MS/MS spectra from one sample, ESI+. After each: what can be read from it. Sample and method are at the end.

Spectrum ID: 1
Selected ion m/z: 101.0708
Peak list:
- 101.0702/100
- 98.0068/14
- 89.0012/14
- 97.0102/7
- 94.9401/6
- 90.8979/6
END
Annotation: Ion C4H9N2O+, likely [M+H]+ of C4H8N2O; structure open. Elutes at 9.7 min.

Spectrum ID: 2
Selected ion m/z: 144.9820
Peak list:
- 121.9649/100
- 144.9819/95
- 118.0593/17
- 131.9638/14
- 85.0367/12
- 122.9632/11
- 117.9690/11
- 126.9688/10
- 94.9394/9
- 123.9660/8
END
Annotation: Likely inorganic or metal-containing ion. This scan alone may not settle the call. Elutes at 9.8 min.

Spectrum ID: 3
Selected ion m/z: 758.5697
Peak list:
- 184.0735/100 <C5H15NO4P+>
- 758.5695/60 <precursor>
- 185.0766/5
- 124.9992/4
- 86.0984/1
END
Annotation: Tentatively the lipid PC 34:2 (C42H80NO8P, [M+H]+). Elutes at 10.0 min.

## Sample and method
Organism or sample type: Mus musculus
Mass spectrometer: Bruker impact HD (Q-TOF)
Time: embryonic day 15.5
Data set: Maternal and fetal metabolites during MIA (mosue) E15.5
